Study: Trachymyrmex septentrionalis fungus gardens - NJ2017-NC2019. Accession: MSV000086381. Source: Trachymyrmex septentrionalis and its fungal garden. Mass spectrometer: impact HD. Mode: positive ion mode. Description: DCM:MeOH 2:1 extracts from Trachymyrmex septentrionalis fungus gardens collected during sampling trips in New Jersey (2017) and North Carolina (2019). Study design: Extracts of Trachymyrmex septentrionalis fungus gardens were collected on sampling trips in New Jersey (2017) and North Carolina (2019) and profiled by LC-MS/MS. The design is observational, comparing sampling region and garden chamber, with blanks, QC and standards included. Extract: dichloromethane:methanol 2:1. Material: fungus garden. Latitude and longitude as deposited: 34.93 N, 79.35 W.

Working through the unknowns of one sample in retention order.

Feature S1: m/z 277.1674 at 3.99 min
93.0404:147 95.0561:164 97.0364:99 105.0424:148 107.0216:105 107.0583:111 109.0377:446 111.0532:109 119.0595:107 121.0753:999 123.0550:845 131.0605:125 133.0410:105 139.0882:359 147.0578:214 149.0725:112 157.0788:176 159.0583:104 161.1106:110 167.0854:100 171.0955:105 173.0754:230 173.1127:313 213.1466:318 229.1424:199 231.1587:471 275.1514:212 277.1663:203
Fragments with one fitting formula: 131.0605 C8H7N2+, 123.0550 C6H7N2O+. Formula: undetermined. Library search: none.

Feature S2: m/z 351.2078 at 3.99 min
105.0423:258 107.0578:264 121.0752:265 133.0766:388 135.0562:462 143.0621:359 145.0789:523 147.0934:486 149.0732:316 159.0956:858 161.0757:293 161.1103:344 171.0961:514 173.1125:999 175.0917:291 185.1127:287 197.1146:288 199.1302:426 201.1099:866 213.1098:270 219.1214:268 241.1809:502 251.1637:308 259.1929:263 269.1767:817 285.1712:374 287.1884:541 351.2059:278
Tentative composition C22H27N2O2+. This scan alone may not settle the call. Some main peaks are unassigned, so the spectrum may be mixed.

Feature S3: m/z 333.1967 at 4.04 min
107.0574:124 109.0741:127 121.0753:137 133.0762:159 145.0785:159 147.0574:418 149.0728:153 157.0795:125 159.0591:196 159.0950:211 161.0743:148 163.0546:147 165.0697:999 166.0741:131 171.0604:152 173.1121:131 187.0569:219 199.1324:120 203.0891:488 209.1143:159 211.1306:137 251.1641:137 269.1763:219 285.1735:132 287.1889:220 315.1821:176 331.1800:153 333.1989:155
Tentative composition C22H25N2O+. Another ion of the same compound would help confirm this. Some main peaks are unassigned, so the spectrum may be mixed.

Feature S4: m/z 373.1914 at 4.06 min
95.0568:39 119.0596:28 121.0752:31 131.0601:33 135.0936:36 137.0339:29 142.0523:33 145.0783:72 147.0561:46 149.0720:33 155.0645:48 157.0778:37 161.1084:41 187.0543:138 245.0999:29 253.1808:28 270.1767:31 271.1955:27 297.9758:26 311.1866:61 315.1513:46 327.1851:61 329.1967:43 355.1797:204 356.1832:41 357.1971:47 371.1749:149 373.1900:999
Tentative composition C24H25N2O2+.

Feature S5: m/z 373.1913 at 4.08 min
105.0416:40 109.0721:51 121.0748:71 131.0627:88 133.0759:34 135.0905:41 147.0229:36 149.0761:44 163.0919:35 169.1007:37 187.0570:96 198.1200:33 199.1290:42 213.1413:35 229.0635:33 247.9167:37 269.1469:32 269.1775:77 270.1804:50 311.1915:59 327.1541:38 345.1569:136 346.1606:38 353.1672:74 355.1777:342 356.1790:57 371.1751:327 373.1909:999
Fragments with one fitting formula: 169.1007 C13H13+, 133.0759 C8H9N2+. Formula: undetermined. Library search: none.

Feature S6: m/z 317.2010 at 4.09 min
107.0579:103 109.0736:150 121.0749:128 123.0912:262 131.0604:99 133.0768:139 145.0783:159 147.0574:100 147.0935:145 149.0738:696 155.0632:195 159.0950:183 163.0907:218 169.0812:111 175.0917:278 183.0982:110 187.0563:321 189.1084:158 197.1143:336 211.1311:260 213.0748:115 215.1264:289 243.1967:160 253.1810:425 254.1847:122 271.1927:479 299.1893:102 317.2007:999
Precursor loses H2O to 299.1893. Fragments with one fitting formula: 131.0604 C8H7N2+, 123.0912 C7H11N2+. Formula: undetermined. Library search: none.

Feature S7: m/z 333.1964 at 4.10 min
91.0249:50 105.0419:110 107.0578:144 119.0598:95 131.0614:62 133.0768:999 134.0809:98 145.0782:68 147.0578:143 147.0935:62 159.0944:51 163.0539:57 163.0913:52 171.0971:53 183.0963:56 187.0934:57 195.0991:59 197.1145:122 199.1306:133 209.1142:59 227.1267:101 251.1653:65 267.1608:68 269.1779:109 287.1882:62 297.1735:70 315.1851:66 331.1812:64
Tentative composition C22H25N2O+. Another ion of the same compound would help confirm this.
Peaks:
- 119.0598 C7H7N2+
- 133.0768 C8H9N2+
- 163.0539 C13H7+ (C9H18N2O lost)
- 269.1779 C18H23NO+•
- 315.1851 C22H23N2+ (H2O lost)

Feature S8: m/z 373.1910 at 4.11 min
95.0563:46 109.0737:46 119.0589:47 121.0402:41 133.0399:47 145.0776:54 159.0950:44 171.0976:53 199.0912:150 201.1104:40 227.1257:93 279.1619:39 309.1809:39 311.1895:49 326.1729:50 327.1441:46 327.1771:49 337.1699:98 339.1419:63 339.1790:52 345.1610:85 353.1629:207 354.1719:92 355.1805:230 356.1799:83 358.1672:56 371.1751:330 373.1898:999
Precursor loses H2O to 355.1805, 2 H2O to 337.1699. Formula: undetermined. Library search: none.

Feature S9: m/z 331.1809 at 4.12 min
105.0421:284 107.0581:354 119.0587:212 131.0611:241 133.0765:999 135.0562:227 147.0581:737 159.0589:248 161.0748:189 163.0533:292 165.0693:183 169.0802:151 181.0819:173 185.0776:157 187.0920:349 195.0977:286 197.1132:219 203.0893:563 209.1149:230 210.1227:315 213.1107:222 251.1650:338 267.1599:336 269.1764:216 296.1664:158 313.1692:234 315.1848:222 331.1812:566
Precursor loses H2O to 313.1692. Fragments with one fitting formula: 133.0765 C8H9N2+. Formula: undetermined. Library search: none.

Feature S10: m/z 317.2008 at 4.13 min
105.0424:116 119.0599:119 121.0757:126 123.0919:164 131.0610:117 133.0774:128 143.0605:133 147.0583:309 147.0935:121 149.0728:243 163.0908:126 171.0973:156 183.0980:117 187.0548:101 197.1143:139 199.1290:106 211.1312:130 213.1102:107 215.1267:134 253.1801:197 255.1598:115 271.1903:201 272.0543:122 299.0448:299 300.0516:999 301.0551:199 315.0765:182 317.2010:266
Fragments with one fitting formula: 143.0605 C9H7N2+, 123.0919 C7H11N2+, 121.0757 C7H9N2+, 119.0599 C7H7N2+. Formula: undetermined. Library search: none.

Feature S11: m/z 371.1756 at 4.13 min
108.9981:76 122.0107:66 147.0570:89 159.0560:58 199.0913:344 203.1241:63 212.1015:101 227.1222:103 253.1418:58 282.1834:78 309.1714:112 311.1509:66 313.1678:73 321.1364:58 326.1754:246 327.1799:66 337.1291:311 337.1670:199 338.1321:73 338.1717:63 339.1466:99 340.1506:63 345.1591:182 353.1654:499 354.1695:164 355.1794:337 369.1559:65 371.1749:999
Precursor loses H2O to 353.1654. Formula: undetermined. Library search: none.

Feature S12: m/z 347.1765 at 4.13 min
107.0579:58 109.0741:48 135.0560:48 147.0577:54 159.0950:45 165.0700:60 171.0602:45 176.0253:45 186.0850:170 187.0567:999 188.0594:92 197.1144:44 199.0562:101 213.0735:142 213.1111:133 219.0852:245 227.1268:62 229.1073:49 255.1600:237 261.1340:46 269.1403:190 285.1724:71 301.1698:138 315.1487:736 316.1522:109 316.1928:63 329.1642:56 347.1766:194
Precursor loses CH4O to 315.1487, CH2O2 to 301.1698. Formula: undetermined. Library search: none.

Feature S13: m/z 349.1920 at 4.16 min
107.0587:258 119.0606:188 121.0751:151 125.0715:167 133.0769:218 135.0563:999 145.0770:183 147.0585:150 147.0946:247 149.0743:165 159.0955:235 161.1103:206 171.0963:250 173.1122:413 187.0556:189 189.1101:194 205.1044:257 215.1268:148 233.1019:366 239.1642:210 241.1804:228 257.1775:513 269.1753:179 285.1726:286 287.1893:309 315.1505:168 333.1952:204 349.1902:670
Fragments with one fitting formula: 119.0606 C7H7N2+. Formula: undetermined. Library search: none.

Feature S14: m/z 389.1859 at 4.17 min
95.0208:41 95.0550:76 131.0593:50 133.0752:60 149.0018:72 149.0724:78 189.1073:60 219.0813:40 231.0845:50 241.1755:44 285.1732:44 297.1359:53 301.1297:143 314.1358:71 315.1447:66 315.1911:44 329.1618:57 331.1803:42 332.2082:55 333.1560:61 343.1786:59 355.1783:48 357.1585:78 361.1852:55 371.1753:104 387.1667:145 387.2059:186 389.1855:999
Precursor loses H2O to 371.1753, CH4O to 357.1585, CH2O2 to 343.1786. Formula: undetermined. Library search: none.

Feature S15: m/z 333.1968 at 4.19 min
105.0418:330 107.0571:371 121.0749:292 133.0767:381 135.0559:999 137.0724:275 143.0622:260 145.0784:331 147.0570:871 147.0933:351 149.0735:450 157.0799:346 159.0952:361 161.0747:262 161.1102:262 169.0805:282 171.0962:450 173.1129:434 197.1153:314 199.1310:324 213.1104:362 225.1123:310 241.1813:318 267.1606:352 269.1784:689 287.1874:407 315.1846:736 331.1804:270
Tentative composition C22H25N2O+. Another ion of the same compound would help confirm this. Some main peaks are unassigned, so the spectrum may be mixed.

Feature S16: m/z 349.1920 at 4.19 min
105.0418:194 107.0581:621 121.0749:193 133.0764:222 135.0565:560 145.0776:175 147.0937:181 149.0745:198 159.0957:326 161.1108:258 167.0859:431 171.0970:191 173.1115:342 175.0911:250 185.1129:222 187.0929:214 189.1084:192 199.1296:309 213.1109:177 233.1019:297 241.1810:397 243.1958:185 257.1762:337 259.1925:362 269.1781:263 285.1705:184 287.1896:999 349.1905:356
Fragments with one fitting formula: 167.0859 C13H11+, 133.0764 C8H9N2+. Formula: undetermined. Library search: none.

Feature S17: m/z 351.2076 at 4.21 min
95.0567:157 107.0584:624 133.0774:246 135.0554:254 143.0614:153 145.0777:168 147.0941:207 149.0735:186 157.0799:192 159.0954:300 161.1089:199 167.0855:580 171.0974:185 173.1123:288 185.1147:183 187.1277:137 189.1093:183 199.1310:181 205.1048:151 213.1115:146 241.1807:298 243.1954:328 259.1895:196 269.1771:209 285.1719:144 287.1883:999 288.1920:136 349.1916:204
Ion C22H27N2O2+, likely [M+H]+ of C22H26N2O2; structure open. Some main peaks are unassigned, so the spectrum may be mixed.

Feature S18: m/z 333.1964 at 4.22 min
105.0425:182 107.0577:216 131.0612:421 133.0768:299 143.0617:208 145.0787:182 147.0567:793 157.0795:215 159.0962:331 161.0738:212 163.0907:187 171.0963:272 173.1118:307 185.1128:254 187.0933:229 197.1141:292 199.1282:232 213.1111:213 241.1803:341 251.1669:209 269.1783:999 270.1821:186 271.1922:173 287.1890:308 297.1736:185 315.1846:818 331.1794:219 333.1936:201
Tentative composition C22H25N2O+. Another ion of the same compound would help confirm this.

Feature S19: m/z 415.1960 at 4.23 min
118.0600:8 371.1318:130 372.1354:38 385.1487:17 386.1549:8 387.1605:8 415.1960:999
Ranked ion formulas (unconfirmed): C25H27N4S+ (score 0.24, explains 61%). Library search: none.
